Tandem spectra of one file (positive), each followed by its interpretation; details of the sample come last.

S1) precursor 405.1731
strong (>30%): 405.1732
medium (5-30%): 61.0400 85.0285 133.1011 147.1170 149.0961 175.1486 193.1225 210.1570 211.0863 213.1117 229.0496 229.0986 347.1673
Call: By mass alone: 147.1170 C11H15+, 133.1011 C10H13+, 85.0285 C4H5O2+. Elutes at 2.7 min.

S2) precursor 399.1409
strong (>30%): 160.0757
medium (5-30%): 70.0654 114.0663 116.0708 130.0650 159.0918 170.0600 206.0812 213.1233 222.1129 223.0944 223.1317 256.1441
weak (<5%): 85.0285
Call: Ranked ion formulas (unconfirmed): C18H19N6O5+, score 0.36. By mass alone: 159.0918 C10H11N2+, 130.0650 C9H8N+, 70.0654 C4H8N+. Commonly read as 130.0650 (indole methylene), though other structures fit. Elutes at 2.8 min.

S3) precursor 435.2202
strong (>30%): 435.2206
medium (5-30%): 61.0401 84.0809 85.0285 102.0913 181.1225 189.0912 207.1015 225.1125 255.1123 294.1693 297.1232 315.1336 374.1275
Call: By mass alone: 102.0913 C5H12NO+, 85.0285 C4H5O2+, 84.0809 C5H10N+. Commonly read as 84.0809 (lysine or pipecolate immonium), though other structures fit. Elutes at 2.8 min.

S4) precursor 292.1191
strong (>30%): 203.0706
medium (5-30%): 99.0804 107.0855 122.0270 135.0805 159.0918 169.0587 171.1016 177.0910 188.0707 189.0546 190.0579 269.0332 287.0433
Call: By mass alone: 159.0918 C10H11N2+, 135.0805 C9H11O+, 107.0855 C8H11+. Commonly read as 159.0918 (tryptophan immonium), though other structures fit. Elutes at 2.9 min.

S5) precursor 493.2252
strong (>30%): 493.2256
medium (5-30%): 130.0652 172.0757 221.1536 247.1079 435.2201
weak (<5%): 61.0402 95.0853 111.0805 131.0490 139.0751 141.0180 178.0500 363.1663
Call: The ion is C20H38NaO12+. A better scan would help confirm this. Elutes at 3.0 min.

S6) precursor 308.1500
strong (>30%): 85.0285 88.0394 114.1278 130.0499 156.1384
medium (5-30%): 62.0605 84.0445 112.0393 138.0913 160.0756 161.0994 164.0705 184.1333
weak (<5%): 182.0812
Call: Likely formula C16H21NO5 ([M+H]+, ion C16H22NO5+). Elutes at 3.0 min.

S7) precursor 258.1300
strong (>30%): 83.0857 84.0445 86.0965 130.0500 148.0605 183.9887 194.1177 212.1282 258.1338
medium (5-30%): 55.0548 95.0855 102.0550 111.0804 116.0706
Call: By mass alone: 148.0605 C5H10NO4+, 86.0965 C5H12N+, 83.0857 C6H11+. Commonly read as 86.0965 (leucine or isoleucine immonium), though other structures fit. Elutes at 3.0 min.

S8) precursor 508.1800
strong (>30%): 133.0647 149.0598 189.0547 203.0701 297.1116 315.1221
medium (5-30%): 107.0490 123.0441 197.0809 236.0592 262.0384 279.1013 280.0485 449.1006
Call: Likely formula C24H26O11 ([M+NH4]+, ion C24H30NO11+). Elutes at 3.0 min.

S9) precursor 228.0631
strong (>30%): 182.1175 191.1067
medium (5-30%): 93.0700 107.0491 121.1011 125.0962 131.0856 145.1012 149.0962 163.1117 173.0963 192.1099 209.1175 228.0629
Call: The ion is C11H11NNaO3+. Another ion of the same compound would help confirm this. Much of the strong signal is not assigned to this ion. Elutes at 3.0 min.

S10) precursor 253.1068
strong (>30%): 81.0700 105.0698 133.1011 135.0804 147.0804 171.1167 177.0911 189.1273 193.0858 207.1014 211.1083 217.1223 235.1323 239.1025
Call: Likely formula C13H16O5 ([M+H]+, ion C13H17O5+). Elutes at 3.1 min.

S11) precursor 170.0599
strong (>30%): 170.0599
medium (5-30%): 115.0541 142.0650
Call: The ion is C11H8NO+. Elutes at 3.1 min.
Ranked candidates: 3-amino-2-naphthoic acid, Nc1cc2ccccc2cc1C(=O)O as [M+H-H2O]+ 13%; Indoleacrylic acid, O=C(O)C=Cc1c[nH]c2ccccc12 as [M+H-H2O]+ 4%; pyrrolo[1,2-a]indol-4-one, O=C1c2ccccc2-n2cccc21 as [M+H]+ 4%; 2H-indeno[1,2-c]pyrrol-4-one, O=C1c2ccccc2-c2c[nH]cc21 as [M+H]+ 3%; 1H-indeno[1,2-b]pyrrol-4-one, O=C1c2ccccc2-c2[nH]ccc21 as [M+H]+ 3%; none of these 73%

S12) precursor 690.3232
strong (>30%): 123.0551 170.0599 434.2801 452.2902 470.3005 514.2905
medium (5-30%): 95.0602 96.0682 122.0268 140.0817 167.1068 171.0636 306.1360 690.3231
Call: Neutral losses: C6H8O6 to 514.2905. By mass alone: 140.0817 C6H10N3O+, 123.0551 C6H7N2O+, 95.0602 C5H7N2+. Elutes at 3.1 min.

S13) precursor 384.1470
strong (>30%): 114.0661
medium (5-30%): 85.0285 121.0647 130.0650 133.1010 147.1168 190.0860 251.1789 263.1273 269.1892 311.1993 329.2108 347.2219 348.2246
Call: Ranked ion formulas (unconfirmed): C21H23ClN3O2+, score 0.46. By mass alone: 121.0647 C8H9O+, 114.0661 C4H8N3O+, 85.0285 C4H5O2+. Elutes at 3.2 min.

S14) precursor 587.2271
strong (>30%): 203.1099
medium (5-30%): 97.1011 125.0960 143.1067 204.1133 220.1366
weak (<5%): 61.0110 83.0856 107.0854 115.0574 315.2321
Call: By mass alone: 143.1067 C8H15O2+, 125.0960 C8H13O+, 97.1011 C7H13+. Elutes at 3.3 min.

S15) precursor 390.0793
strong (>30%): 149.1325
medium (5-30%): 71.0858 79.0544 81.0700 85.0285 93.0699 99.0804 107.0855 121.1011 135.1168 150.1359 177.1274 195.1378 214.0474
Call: Likely formula C16H17NO9 ([M+Na]+, ion C16H17NNaO9+). Class: Organooxygen compounds. Another ion of the same compound would help confirm this. Elutes at 3.3 min.

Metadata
Species: Homo sapiens
MS platform: Q Exactive
Preparation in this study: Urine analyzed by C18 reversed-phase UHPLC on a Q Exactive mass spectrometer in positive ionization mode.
Clinical group: healthy
Material: urine
Method: C18 RP-UHPLC positive mode, Q Exactive
Project: SEED Grants - - Urine
Tags: GNPS, Urine, SEED Grants, Metabolomics
